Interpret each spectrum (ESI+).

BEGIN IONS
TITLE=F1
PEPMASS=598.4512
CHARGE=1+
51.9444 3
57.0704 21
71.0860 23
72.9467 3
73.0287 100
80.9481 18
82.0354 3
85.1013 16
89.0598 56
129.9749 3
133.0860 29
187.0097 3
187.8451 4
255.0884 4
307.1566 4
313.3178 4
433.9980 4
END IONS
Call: Best ion formula, uncertain: C30H64NO10+. Elutes at 327 s.
Peaks:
- 57.0704 C4H9+
- 71.0860 C5H11+
- 73.0287 C3H5O2+
- 85.1013 C6H13+
- 89.0598 C4H9O2+
- 133.0860 C6H13O3+
Possible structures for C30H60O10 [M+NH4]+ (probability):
- CCCCCCCCCCCCCC(=O)OCCOCCOCCOCCOCCOCCOCCOCCO: 0.16
- CCCCCCCCCCCCOCCOCCOCCOCCOCCOCCOCCOCCOC(C)=O: 0.03
- other: 0.81

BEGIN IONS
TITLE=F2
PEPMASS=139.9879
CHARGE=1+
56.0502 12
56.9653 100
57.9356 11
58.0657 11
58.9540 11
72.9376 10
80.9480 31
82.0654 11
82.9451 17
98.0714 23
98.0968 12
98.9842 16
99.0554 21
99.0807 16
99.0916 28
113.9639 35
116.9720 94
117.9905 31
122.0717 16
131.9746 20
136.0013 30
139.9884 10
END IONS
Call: Reads as inorganic or metal-containing ion. A better scan would help confirm this. Elutes at 328 s.

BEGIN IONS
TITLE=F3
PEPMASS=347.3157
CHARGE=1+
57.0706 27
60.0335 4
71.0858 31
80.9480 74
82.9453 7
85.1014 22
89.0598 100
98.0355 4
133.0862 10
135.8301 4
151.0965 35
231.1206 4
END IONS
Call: [M+H]+ of C20H42O4; a weak lead is 2-[2-(2-tetradecoxyethoxy)ethoxy]ethanol, CCCCCCCCCCCCCCOCCOCCOCCO or something close to it. Class: Organooxygen compounds. Elutes at 328 s.
Peaks:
- 57.0706 C4H9+
- 71.0858 C5H11+
- 85.1014 C6H13+
- 151.0965 C6H15O4+
Possible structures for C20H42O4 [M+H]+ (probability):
- 2-[2-(2-tetradecoxyethoxy)ethoxy]ethanol, CCCCCCCCCCCCCCOCCOCCOCCO: 0.68
- other: 0.32

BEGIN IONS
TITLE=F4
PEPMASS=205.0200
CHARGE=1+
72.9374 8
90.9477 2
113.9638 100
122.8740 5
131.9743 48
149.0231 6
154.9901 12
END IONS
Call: Reads as inorganic or metal-containing ion. Elutes at 329 s.

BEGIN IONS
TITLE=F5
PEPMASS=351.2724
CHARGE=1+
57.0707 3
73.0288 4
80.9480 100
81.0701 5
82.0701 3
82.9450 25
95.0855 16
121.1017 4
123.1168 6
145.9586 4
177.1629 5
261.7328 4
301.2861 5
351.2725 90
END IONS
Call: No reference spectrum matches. No formula scored well. Low-mass fragments fit 123.1168 C9H15+, 95.0855 C7H11+. Elutes at 329 s.

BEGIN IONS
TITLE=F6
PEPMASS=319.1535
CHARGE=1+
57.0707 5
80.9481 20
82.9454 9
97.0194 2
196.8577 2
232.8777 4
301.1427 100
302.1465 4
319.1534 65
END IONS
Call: Best ion formula, uncertain: C18H23O5+. Elutes at 330 s.
Peaks:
- 57.0707 C4H9+
- 301.1427 C18H21O4+ (loss of H2O)
- 319.1534 C18H23O5+ precursor

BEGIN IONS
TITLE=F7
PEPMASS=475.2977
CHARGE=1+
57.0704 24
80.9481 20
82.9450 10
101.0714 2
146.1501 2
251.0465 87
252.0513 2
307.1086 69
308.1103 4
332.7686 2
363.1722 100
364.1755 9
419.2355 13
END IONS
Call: Tentatively bis(2,4-ditert-butylphenyl) hydrogen phosphate, CC(C)(C)c1ccc(OP(=O)(O)Oc2ccc(C(C)(C)C)cc2C(C)(C)C)c(C(C)(C)C)c1 (C28H43O4P, [M+H]+). Class: Organic phosphoric acids and derivatives. Elutes at 330 s.
Peaks:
- 57.0704 C4H9+
- 251.0465 C12H12O4P+
- 307.1086 C16H20O4P+
- 363.1722 C20H28O4P+
- 419.2355 C24H36O4P+ (loss of C4H8)
Possible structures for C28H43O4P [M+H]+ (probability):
- bis(2,4-ditert-butylphenyl) hydrogen phosphate, CC(C)(C)c1ccc(OP(=O)(O)Oc2ccc(C(C)(C)C)cc2C(C)(C)C)c(C(C)(C)C)c1: 0.57
- other: 0.43

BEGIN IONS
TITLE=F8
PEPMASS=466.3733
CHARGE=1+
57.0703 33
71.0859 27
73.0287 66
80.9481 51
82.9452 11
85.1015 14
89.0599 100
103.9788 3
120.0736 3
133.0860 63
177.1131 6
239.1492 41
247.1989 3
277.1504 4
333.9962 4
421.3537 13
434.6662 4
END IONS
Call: Likely formula C24H48O7 ([M+NH4]+, ion C24H52NO7+). Class: Carboxylic acids and derivatives. Elutes at 332 s.
Peaks:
- 57.0703 C4H9+
- 71.0859 C5H11+
- 73.0287 C3H5O2+
- 85.1015 C6H13+
- 239.1492 C10H23O6+
- 421.3537 C23H49O6+ (loss of CH3NO)
Possible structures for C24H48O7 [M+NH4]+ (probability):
- CCCCCCCCCCCCCC(=O)OCCOCCOCCOCCOCCO: 0.07
- CCCCCCCCCCCCCOCCOCCOCCOCCOCCOC=O (in silico): 0.07
- CCCCCCCCCCCCOCCOCCOCCOCCOCCOC(C)=O: 0.04
- other: 0.82

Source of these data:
Source given for the study: environmental samples
Acquired on: Q Exactive
Preparation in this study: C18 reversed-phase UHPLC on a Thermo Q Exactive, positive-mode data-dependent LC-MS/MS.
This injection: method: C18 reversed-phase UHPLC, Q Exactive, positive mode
Study: EMP 500 Metabolomics
